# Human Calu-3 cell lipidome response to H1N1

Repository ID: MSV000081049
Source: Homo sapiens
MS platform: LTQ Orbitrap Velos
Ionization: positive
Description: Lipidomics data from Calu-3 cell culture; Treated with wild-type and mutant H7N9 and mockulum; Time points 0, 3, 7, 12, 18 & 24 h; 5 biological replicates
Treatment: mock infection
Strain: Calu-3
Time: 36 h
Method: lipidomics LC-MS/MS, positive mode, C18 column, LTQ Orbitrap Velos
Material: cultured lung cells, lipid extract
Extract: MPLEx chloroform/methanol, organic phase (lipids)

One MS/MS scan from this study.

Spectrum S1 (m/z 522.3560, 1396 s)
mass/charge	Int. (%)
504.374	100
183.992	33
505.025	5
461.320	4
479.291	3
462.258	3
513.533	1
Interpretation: The ion is C26H53NO7P+. A better scan would help confirm this. Much of the strong signal is not assigned to this ion.
